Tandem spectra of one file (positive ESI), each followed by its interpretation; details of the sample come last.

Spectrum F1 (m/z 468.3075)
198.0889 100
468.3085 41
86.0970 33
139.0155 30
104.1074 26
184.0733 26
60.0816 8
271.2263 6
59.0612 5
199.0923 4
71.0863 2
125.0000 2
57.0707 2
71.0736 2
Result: Tentatively CCCCCCCCCCCCC(=O)OCC(O)COP(=O)(OC)OCC[N+](C)(C)C or a related isomer (C22H47NO7P, [M]+). Likely class: Glycerophospholipids. It comes off at 61 s.
Candidates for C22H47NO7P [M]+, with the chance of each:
CCCCCCCCCCCCC(=O)OCC(O)COP(=O)(OC)OCC[N+](C)(C)C 50%
CCCCCCCCCCCC(=O)OCC(COP(=O)(OC)OCC[N+](C)(C)C)OC (in silico) 4%
none of these 46%
Peak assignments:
60.0816 C3H10N+
86.0970 C5H12N+
104.1074 C5H14NO+
139.0155 C3H8O4P+
184.0733 C5H15NO4P+
198.0889 C6H17NO4P+
271.2263 C16H31O3+ loss of C6H16NO4P
468.3085 C22H47NO7P+ precursor

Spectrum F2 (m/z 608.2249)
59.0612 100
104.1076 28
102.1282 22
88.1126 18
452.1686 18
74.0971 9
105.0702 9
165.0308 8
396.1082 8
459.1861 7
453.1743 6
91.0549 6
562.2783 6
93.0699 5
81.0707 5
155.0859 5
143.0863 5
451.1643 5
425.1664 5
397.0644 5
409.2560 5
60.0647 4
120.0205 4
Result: Fragments with one fitting formula: 155.0859 C12H11+, 143.0863 C11H11+, 105.0702 C8H9+, 104.1076 C5H14NO+, 102.1282 C6H16N+, 93.0699 C7H9+, 91.0549 C7H7+, 88.1126 C5H14N+, 81.0707 C6H9+, 74.0971 C4H12N+, 59.0612 C2H7N2+. Formula: undetermined. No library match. It comes off at 69 s.

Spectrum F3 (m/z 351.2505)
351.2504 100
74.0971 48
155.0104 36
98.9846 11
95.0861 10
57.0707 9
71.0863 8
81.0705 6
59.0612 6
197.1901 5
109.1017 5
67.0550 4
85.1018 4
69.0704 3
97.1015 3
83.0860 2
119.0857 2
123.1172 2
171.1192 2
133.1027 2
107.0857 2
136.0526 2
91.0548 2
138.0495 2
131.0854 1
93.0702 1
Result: Ion formula probably C19H36NaO4+. It comes off at 69 s.

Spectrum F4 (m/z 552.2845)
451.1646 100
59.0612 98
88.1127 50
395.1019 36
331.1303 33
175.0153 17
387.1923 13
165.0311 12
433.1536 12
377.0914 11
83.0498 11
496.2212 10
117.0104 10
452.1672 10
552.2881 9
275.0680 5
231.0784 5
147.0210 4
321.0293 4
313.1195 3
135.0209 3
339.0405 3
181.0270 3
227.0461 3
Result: Fragments with one fitting formula: 88.1127 C5H14N+, 59.0612 C2H7N2+. Formula: undetermined. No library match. It comes off at 62 s.

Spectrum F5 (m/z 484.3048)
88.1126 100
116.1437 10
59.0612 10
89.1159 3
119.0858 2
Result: Ion formula probably C29H42NO5+. Another ion of the same compound would help confirm this. It comes off at 61 s.
Peak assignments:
88.1126 C5H14N+
116.1437 C7H18N+

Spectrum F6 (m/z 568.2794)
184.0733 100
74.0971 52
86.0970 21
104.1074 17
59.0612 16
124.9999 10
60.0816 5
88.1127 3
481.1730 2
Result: Fragments with one fitting formula: 104.1074 C5H14NO+, 86.0970 C5H12N+, 74.0971 C4H12N+, 60.0816 C3H10N+, 59.0612 C2H7N2+. Formula: undetermined. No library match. It comes off at 64 s.

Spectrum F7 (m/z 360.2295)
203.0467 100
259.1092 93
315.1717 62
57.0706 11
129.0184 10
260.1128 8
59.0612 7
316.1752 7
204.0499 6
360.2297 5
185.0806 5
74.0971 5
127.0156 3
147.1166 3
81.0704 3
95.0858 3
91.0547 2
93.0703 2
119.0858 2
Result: Mass differences fit C2H7N to 315.1717. Fragments with one fitting formula: 59.0612 C2H7N2+, 57.0706 C4H9+. Formula: undetermined. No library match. It comes off at 71 s.

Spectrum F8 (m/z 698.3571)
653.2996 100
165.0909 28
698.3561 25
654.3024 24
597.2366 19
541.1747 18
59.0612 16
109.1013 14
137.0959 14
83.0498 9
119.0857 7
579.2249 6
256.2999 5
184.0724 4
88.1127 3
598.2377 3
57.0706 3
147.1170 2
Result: Mass differences fit C2H7N to 653.2996. Fragments with one fitting formula: 119.0857 C9H11+, 109.1013 C8H13+, 59.0612 C2H7N2+. Formula: undetermined. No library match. It comes off at 67 s.

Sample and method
Organism or sample type: Homo sapiens
Preparation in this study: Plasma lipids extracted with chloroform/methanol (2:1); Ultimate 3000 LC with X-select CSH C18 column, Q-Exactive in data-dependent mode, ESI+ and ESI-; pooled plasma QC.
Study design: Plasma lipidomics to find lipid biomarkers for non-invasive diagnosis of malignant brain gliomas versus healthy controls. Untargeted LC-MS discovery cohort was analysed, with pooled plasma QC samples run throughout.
Extract: chloroform/methanol (2:1)
Material: plasma
Study: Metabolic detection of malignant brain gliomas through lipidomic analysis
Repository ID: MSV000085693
